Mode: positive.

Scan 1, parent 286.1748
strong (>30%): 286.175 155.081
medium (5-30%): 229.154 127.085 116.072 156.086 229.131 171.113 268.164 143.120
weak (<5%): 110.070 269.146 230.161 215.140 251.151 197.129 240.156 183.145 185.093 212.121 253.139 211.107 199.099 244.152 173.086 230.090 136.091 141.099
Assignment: Best ion formula, uncertain: C13H24N3O4+. Observed at 80 s.
Chance of each structure for C13H23N3O4 [M+H]+: Gly-Pro-Leu, CC(C)CC(NC(=O)C1CCCN1C(=O)CN)C(=O)O (0.21) | Gly-Pro-Ile, CCC(C)C(NC(=O)C1CCCN1C(=O)CN)C(=O)O (0.08) | not listed (0.71)
Peak assignments: 110.070 C5H8N3+ (loss of C8H16O4) | 116.072 C5H10NO2+ (loss of C8H14N2O2) | 127.085 C6H11N2O+ (loss of C7H13NO3) | 155.081 C7H11N2O2+ (loss of C6H13NO2) | 171.113 C8H15N2O2+ (loss of C5H9NO2) | 185.093 C8H13N2O3+ (loss of C5H11NO) | 197.129 C10H17N2O2+ (loss of C3H7NO2) | 211.107 C10H15N2O3+ (loss of C3H9NO) | 215.140 C10H19N2O3+ (loss of C3H5NO) | 229.154 C11H21N2O3+ (loss of C2H3NO) | 244.152 C12H22NO4+ (loss of CH2N2) | 268.164 C13H22N3O3+ (loss of H2O)

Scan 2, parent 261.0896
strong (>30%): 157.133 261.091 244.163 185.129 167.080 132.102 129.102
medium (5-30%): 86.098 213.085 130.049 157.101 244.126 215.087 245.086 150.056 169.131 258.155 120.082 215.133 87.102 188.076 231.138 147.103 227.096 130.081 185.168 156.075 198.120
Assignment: Tentatively PyroGlu-Met, CSCCC(NC(=O)C1CCC(=O)N1)C(=O)O or a related isomer (C10H16N2O4S, [M+H]+). This scan alone may not settle the call. Observed at 81 s.
Chance of each structure for C10H16N2O4S [M+H]+: PyroGlu-Met, CSCCC(NC(=O)C1CCC(=O)N1)C(=O)O (0.27) | not listed (0.73)
Peak assignments: 86.098 C5H12N+ (loss of C5H5NO4S) | 120.082 C8H10N+ (loss of C2H7NO4S) | 129.102 C6H13N2O+ (loss of C4H4O3S) | 130.049 C5H8NO3+ (loss of C5H9NOS) | 132.102 C6H14NO2+ (loss of C4H3NO2S) | 147.103 C7H15O3+ (loss of C3H2N2OS) | 150.056 C8H8NO2+ (loss of C2H9NO2S) | 157.133 C8H17N2O+ (loss of C2O3S) | 167.080 C8H11N2O2+ (loss of C2H6O2S) | 185.129 C9H17N2O2+ (loss of CO2S) | 213.085 C9H13N2O4+ (loss of CH4S) | 215.087 C9H15N2O2S+ (loss of CH2O2) | 261.091 C10H17N2O4S+ precursor

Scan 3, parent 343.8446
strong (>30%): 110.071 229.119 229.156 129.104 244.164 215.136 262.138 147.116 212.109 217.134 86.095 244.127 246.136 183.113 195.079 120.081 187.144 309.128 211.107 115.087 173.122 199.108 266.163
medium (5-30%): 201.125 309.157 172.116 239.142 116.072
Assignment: Fragments with one fitting formula: 129.104 C6H13N2O+, 116.072 C5H10NO2+, 115.087 C5H11N2O+, 86.095 C5H12N+. Often a marker: 86.095 (leucine or isoleucine immonium); isomers are possible. Observed at 82 s.

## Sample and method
Source: Staphylococcus epidermidis
MS platform: maXis
Sample: medium: Tryptic Soy Broth; setting: healthy human skin isolate; extract: methanol; material: bacterial culture supernatant extract
Data set: Staphylococcus healthy skin isolates
